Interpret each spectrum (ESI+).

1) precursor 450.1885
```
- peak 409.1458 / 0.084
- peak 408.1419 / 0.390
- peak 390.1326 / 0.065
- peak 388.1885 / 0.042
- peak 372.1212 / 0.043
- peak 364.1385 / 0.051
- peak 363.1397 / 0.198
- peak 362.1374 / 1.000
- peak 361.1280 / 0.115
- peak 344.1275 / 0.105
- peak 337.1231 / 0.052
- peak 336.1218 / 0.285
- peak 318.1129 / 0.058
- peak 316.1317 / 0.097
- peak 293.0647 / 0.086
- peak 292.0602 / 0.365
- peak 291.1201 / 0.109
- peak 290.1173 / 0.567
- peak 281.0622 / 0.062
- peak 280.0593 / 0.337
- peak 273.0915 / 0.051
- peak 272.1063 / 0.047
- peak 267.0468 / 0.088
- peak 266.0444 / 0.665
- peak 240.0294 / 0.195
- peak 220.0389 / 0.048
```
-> Tentative composition C23H32NO6S+. Observed at 5.9 min.
Annotated peaks: 266.0444: C12H12NO4S+; 272.1063: C16H18NOS+; 273.0915: C16H17O2S+; 280.0593: C13H14NO4S+; 290.1173: C16H20NO2S+; 292.0602: C14H14NO4S+; 344.1275: C19H22NO3S+; 362.1374: C19H24NO4S+ loss of C4H8O2; 372.1212: C20H22NO4S+ loss of C3H10O2; 388.1885: C22H30NO3S+ loss of CH2O3; 390.1326: C20H24NO5S+ loss of C3H8O; 408.1419: C20H26NO6S+ loss of C3H6

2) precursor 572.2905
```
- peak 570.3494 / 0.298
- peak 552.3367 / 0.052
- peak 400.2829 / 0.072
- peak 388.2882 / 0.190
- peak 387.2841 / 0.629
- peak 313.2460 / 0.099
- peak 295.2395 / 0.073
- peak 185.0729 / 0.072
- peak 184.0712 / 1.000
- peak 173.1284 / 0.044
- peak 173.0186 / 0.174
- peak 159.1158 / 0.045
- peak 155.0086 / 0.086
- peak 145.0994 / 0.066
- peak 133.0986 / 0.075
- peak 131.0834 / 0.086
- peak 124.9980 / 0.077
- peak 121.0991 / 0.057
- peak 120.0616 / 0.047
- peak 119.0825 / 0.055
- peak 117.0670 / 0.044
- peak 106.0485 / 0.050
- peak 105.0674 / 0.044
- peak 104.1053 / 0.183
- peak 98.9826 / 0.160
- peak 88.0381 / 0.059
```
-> A weak lead: LPS 22:5, C28H46NO9P, [M+H]+. Observed at 7.0 min.
Annotated peaks: 88.0381: C3H6NO2+; 98.9826: H4O4P+; 104.1053: C5H14NO+; 105.0674: C8H9+; 106.0485: C3H8NO3+; 121.0991: C9H13+; 124.9980: C2H6O4P+; 131.0834: C10H11+; 133.0986: C10H13+; 145.0994: C11H13+; 155.0086: C3H8O5P+; 159.1158: C12H15+; 173.0186: C3H10O6P+; 184.0712: C5H15NO4P+; 387.2841: C25H39O3+; 400.2829: C25H38NO3+

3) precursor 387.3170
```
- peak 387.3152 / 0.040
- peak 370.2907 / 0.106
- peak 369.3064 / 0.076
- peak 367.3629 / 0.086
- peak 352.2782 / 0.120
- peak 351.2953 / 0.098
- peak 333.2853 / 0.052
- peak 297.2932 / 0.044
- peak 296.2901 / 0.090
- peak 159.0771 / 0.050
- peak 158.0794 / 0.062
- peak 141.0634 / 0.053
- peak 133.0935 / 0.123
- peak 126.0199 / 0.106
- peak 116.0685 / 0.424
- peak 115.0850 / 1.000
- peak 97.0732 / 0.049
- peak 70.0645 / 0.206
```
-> Tentatively 3-hydroxyhexadecanoyl ornithine, CCCCCCCCCCCCCC(O)CC(=O)NC(CCCN)C(=O)O or a related isomer (C21H42N2O4, [M+H]+). Likely class: Carboxylic acids and derivatives. Observed at 6.2 min.
Annotated peaks: 70.0645: C4H8N+; 115.0850: C5H11N2O+; 116.0685: C5H10NO2+; 141.0634: C6H9N2O2+; 158.0794: C7H12NO3+; 296.2901: C19H38NO+ loss of C2H5NO3; 333.2853: C21H37N2O+ loss of 3 H2O; 351.2953: C21H39N2O2+ loss of 2 H2O; 352.2782: C21H38NO3+ loss of H2O + NH3; 369.3064: C21H41N2O3+ loss of H2O; 370.2907: C21H40NO4+ loss of NH3; 387.3152: precursor
Ranked candidates for C21H42N2O4 [M+H]+: 3-hydroxyhexadecanoyl ornithine, CCCCCCCCCCCCCC(O)CC(=O)NC(CCCN)C(=O)O 0.53; other 0.47

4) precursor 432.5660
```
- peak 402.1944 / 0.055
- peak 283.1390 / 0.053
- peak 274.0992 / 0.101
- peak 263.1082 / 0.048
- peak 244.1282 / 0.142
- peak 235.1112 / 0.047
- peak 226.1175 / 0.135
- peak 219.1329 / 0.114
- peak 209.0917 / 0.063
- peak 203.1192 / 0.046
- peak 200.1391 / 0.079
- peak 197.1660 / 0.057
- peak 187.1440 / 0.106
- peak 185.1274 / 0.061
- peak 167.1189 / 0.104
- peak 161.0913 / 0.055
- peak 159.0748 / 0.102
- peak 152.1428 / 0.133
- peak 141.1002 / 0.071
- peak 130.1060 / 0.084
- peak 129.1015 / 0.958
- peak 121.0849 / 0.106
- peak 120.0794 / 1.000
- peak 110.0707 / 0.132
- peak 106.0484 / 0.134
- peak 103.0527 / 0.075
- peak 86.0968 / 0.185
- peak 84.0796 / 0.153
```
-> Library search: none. Formula: undetermined. By mass alone: 152.1428 C10H18N+, 106.0484 C3H8NO3+, 86.0968 C5H12N+, 84.0796 C5H10N+. Often a marker: 86.0968 (leucine or isoleucine immonium), 84.0796 (lysine or pipecolate immonium); isomers are possible. Observed at 3.4 min.

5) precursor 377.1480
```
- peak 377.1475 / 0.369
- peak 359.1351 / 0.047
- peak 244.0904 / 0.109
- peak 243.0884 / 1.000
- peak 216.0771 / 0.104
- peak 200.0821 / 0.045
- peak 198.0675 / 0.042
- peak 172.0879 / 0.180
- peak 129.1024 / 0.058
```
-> [M+H]+ of C17H20N4O6; best candidate, uncertain: Riboflavin, Cc1cc2nc3c(=O)[nH]c(=O)nc-3n(CC(O)C(O)C(O)CO)c2cc1C. Observed at 3.2 min.
Annotated peaks: 129.1024: C6H13N2O+; 216.0771: C16H10N+; 359.1351: C17H19N4O5+ loss of H2O
Ranked candidates for C17H20N4O6 [M+H]+: Riboflavin, Cc1cc2nc3c(=O)[nH]c(=O)nc-3n(CC(O)C(O)C(O)CO)c2cc1C 0.66; other 0.34

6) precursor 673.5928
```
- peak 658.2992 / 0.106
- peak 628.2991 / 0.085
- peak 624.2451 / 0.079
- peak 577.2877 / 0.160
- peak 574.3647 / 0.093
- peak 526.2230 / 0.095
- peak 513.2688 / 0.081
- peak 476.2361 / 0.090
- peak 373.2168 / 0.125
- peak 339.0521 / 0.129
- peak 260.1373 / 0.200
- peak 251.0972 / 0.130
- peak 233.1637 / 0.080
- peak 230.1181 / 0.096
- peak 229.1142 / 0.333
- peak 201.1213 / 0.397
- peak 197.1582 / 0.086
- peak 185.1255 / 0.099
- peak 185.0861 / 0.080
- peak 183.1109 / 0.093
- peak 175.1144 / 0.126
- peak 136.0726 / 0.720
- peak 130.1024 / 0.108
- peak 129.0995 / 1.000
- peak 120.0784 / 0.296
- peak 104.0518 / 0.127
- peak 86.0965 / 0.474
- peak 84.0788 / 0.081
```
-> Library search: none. Formula: undetermined. By mass alone: 86.0965 C5H12N+, 84.0788 C5H10N+. Often a marker: 86.0965 (leucine or isoleucine immonium); isomers are possible. Observed at 5.2 min.

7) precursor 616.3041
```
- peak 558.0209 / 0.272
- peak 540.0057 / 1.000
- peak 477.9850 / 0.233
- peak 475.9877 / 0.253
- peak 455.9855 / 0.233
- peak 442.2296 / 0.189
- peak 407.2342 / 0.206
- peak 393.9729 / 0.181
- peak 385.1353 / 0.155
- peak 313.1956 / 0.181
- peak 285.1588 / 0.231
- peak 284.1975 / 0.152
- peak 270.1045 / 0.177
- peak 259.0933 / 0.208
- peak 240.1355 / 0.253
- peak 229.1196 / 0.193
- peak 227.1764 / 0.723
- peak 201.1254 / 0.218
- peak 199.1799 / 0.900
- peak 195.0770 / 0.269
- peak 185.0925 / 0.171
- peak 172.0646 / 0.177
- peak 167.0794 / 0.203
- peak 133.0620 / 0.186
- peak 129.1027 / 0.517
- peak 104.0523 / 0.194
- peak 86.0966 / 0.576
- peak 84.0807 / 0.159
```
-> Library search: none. Formula: undetermined. By mass alone: 129.1027 C6H13N2O+, 86.0966 C5H12N+, 84.0807 C5H10N+. Often a marker: 86.0966 (leucine or isoleucine immonium), 84.0807 (lysine or pipecolate immonium); isomers are possible. Observed at 3.2 min.

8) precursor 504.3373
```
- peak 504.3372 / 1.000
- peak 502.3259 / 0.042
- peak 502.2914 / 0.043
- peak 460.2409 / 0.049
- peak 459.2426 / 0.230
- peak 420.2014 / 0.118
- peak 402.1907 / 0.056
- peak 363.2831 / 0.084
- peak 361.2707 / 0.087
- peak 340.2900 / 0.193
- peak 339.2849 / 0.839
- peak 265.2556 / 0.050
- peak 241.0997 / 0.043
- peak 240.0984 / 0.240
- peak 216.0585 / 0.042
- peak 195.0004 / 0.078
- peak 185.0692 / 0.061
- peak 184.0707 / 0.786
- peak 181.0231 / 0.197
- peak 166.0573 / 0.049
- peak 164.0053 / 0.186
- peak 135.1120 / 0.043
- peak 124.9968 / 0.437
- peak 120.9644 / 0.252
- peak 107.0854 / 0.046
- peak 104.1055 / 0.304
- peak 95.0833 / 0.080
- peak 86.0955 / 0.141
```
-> A weak lead: LPC O-18:3, C26H50NO6P, [M+H]+. This scan alone may not settle the call. Observed at 7.0 min.
Annotated peaks: 86.0955: C5H12N+; 95.0833: C7H11+; 104.1055: C5H14NO+; 107.0854: C8H11+; 181.0231: C5H10O5P+; 184.0707: C5H15NO4P+; 339.2849: C21H39O3+; 361.2707: C23H37O3+; 363.2831: C23H39O3+; 504.3372: precursor

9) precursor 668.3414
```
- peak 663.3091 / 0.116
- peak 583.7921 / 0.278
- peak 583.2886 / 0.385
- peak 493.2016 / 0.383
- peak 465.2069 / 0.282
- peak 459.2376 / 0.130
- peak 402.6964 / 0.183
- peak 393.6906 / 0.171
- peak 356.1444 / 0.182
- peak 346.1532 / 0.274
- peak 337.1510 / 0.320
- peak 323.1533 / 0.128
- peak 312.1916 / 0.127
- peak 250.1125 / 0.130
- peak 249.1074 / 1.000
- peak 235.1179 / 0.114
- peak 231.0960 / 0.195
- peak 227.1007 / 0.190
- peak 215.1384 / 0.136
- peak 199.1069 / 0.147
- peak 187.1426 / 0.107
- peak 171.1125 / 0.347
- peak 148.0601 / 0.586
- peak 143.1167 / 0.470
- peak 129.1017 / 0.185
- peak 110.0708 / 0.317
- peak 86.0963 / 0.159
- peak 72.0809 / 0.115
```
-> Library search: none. Formula: undetermined. By mass alone: 86.0963 C5H12N+, 72.0809 C4H10N+. Often a marker: 86.0963 (leucine or isoleucine immonium); isomers are possible. Observed at 3.7 min.

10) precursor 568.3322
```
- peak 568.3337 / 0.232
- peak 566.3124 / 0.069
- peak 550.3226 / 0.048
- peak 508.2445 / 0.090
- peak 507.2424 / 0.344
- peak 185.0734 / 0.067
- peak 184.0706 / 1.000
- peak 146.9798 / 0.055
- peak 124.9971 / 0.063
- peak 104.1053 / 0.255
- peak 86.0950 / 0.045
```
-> Probably LPC 22:6, C30H50NO7P, as [M+H]+. Observed at 6.8 min.
Annotated peaks: 86.0950: C5H12N+; 104.1053: C5H14NO+; 124.9971: C2H6O4P+; 184.0706: C5H15NO4P+; 550.3226: C30H49NO6P+ loss of H2O; 568.3337: precursor

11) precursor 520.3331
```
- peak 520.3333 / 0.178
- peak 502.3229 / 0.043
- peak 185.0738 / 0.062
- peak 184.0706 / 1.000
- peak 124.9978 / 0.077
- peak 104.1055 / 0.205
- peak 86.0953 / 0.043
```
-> A weak lead: LPC 18:2, C26H50NO7P, [M+H]+. Observed at 6.8 min.
Annotated peaks: 86.0953: C5H12N+; 104.1055: C5H14NO+; 124.9978: C2H6O4P+; 184.0706: C5H15NO4P+; 502.3229: C26H49NO6P+ loss of H2O; 520.3333: precursor

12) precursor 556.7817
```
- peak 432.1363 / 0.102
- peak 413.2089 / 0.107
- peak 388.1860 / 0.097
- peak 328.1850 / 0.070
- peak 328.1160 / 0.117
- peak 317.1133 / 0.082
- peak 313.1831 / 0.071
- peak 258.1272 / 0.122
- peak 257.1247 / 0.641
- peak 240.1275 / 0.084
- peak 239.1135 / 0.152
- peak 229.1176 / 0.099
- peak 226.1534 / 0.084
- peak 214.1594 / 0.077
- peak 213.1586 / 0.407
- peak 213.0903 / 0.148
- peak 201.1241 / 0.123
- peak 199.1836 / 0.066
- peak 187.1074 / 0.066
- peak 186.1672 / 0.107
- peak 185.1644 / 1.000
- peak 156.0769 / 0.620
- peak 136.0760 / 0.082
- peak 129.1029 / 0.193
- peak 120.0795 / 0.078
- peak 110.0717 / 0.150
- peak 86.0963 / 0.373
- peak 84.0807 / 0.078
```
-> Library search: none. Formula: undetermined. By mass alone: 86.0963 C5H12N+, 84.0807 C5H10N+. Often a marker: 86.0963 (leucine or isoleucine immonium); isomers are possible. Observed at 3.3 min.

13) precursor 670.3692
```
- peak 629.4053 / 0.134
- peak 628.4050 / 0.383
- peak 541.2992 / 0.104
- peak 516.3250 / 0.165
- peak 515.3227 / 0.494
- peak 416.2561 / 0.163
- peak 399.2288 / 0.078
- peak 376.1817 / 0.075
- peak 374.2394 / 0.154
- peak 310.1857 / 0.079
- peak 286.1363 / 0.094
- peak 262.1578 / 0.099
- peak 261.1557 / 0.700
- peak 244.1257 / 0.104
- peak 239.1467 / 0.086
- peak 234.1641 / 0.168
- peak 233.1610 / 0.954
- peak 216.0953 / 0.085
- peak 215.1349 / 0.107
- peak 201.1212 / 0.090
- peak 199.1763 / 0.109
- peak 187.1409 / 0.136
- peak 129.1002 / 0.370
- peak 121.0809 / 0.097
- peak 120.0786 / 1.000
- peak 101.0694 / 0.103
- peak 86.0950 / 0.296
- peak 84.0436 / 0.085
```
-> Tentative composition C33H53N5NaO8+. Another ion of the same compound would help confirm this. Observed at 5.0 min.
Annotated peaks: 84.0436: C4H6NO+; 86.0950: C5H12N+; 101.0694: C4H9N2O+; 129.1002: C6H13N2O+

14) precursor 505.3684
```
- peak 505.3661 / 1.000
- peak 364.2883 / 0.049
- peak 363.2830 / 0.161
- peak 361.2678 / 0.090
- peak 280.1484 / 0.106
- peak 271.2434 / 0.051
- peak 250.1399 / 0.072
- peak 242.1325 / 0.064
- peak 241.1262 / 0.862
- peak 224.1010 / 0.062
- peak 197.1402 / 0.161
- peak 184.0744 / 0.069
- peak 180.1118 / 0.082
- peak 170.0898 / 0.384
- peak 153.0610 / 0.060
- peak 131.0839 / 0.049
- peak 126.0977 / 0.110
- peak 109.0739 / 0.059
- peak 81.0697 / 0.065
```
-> Tentatively CCCCCCCCC=CCCCCCCCC(=O)NCCC(=O)NC(Cc1cncn1C)C(=O)O or a related isomer (C28H48N4O4, [M+H]+). Observed at 6.9 min.
Annotated peaks: 81.0697: C6H9+; 109.0739: C6H9N2+; 131.0839: C10H11+; 170.0898: C7H12N3O2+; 180.1118: C9H14N3O+; 184.0744: C12H10NO+; 224.1010: C10H14N3O3+; 241.1262: C10H17N4O3+; 361.2678: C23H37O3+; 363.2830: C23H39O3+; 505.3661: precursor
Ranked candidates for C28H48N4O4 [M+H]+: CCCCCCCCC=CCCCCCCCC(=O)NCCC(=O)NC(Cc1cncn1C)C(=O)O 0.65; other 0.35

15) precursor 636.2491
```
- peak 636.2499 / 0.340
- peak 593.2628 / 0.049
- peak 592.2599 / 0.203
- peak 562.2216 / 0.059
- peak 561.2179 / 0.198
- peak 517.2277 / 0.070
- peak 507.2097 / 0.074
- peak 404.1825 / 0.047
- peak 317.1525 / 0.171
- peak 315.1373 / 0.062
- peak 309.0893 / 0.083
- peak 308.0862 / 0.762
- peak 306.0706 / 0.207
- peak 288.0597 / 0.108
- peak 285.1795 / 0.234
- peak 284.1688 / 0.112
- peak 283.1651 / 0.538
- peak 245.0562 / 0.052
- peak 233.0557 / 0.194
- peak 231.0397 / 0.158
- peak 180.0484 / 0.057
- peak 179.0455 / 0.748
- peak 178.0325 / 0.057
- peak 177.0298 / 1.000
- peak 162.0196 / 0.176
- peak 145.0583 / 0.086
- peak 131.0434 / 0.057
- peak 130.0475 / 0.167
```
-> Tentative composition C30H42N3O10S+. Observed at 4.9 min.
Annotated peaks: 130.0475: C5H8NO3+; 131.0434: C4H7N2O3+; 145.0583: C5H9N2O3+; 162.0196: C5H8NO3S+; 177.0298: C5H9N2O3S+; 179.0455: C5H11N2O3S+; 561.2179: C28H37N2O8S+ loss of C2H5NO2; 592.2599: C29H42N3O8S+ loss of CO2; 636.2499: precursor

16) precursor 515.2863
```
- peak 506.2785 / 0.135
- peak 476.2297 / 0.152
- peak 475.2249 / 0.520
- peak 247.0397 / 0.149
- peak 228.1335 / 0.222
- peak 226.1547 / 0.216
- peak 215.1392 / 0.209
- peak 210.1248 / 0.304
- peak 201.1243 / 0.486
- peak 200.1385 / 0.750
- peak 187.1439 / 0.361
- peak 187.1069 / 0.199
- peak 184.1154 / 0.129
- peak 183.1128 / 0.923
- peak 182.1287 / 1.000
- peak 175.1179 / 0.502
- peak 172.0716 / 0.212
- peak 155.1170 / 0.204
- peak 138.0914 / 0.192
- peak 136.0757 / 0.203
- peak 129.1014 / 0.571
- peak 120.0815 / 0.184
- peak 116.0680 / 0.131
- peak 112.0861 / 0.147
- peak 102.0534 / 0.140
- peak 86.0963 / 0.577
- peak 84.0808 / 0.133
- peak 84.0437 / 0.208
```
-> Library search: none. Formula: undetermined. By mass alone: 138.0914 C8H12NO+, 116.0680 C5H10NO2+, 102.0534 C4H8NO2+, 86.0963 C5H12N+, 84.0808 C5H10N+. Often a marker: 86.0963 (leucine or isoleucine immonium); isomers are possible. Observed at 3.3 min.

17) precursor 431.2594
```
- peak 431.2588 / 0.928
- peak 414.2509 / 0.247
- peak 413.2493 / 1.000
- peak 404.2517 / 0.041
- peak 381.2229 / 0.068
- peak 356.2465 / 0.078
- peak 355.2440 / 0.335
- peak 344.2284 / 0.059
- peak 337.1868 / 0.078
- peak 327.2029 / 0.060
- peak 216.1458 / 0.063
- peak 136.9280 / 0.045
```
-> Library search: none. Formula: undetermined. Mass differences fit H2O to 413.2493. Observed at 7.1 min.

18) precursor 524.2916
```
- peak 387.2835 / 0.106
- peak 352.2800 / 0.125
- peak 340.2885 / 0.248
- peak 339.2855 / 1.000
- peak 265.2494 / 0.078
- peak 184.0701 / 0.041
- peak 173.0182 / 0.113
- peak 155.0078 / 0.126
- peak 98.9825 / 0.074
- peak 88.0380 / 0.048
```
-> A weak lead: LPS 18:1, C24H46NO9P, [M+H]+. Observed at 7.0 min.
Annotated peaks: 88.0380: C3H6NO2+; 98.9825: H4O4P+; 155.0078: C3H8O5P+; 173.0182: C3H10O6P+; 184.0701: C5H15NO4P+; 265.2494: C18H33O+; 339.2855: C21H39O3+; 352.2800: C21H38NO3+

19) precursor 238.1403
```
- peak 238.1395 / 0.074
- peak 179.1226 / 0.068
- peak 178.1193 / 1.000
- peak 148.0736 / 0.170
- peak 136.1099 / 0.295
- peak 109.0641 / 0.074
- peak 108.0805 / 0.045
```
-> Likely formula C13H19NO3 ([M+H]+, ion C13H20NO3+). Observed at 5.4 min.
Annotated peaks: 108.0805: C7H10N+; 109.0641: C7H9O+; 136.1099: C9H14N+; 148.0736: C9H10NO+ loss of C4H10O2; 178.1193: C11H16NO+ loss of C2H4O2; 238.1395: precursor

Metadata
Source given for the study: food metagenome
Acquired on: maXis
Preparation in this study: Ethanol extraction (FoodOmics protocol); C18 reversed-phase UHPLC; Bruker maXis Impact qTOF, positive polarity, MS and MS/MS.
Material: turkey
Extract: ethanol
Method: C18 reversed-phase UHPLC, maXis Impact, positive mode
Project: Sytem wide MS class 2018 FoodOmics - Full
